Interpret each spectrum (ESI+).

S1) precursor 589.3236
59.0630:38 119.0859:4[C9H11+] 133.0647:3 263.1278:10[C15H19O4+] 307.1153:2 397.2011:10[C24H29O5+ (loss of C11H16N2O)] 411.1806:5[C24H27O6+ (loss of C11H18N2)] 531.2726:100[C33H39O6+ (loss of C2H6N2)] 553.2547:8 576.3275:42 589.3251:77[precursor]
Identity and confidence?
Tentative composition C35H45N2O6+. This ion alone may not settle the call. Confidence 0.77. Observed at 2.8 min.

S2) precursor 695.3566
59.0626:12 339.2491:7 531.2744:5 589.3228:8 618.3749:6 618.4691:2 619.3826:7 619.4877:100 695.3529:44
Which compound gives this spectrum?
Tentative composition C35H57N2O8P2+. This ion alone may not settle the call. Some main peaks are unassigned, so the spectrum may be mixed. Observed at 2.8 min.

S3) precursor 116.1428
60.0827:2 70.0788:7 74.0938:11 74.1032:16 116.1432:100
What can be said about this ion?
Tentative composition C7H18N+. Observed at 2.9 min.

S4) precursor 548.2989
117.0717:3 119.0852:91[C9H11+] 133.0645:23[C9H9O+] 135.0821:3 149.0219:11[C8H5O3+] 167.0326:2 191.0707:2 235.1509:2 263.1263:12[C15H19O4+] 282.2782:6 307.1207:4 353.2667:13 397.1982:15[C24H29O5+ (loss of C9H13NO)] 411.1779:5[C24H27O6+ (loss of C9H15N)] 508.3739:24 531.2724:100[C33H39O6+ (loss of NH3)] 548.3011:3[precursor]
What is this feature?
Likely formula C33H38O6 ([M+NH4]+, ion C33H42NO6+). Confidence 0.87. Observed at 2.9 min.

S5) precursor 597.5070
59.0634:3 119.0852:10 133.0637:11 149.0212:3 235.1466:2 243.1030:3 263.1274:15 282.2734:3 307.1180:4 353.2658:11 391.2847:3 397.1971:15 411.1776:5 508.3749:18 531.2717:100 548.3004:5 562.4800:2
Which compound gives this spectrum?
Tentative composition C36H69O6+. This ion alone may not settle the call. Some main peaks are unassigned, so the spectrum may be mixed. Observed at 2.9 min.

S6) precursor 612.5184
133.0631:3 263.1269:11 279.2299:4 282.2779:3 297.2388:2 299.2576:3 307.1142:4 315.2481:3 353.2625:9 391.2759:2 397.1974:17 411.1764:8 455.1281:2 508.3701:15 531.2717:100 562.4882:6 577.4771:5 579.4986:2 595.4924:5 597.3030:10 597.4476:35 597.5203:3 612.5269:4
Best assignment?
Tentative composition C36H70NO6+. This spectrum alone may not be enough to confirm it. Some main peaks are unassigned, so the spectrum may be mixed. Observed at 2.9 min.

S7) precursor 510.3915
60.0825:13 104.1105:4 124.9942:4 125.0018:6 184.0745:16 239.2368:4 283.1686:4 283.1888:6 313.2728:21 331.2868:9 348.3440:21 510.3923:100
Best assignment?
Likely formula C26H56NO6P ([M+H]+, ion C26H57NO6P+). Observed at 2.9 min.

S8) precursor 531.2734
117.0690:3 119.0855:100[C9H11+] 133.0644:18[C9H9O+] 184.0723:4 235.1476:3 263.1277:9[C15H19O4+] 307.1161:4 313.2719:3 397.2014:8[C24H29O5+ (loss of C9H10O)] 411.1781:5[C24H27O6+ (loss of C9H12)] 510.3904:26 531.2724:79[precursor]
Identity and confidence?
Tentative composition C33H39O6+. This ion alone may not settle the call. Confidence 0.86. Observed at 2.9 min.

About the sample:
Organism: Homo sapiens
Sample metadata: material: plasma
Data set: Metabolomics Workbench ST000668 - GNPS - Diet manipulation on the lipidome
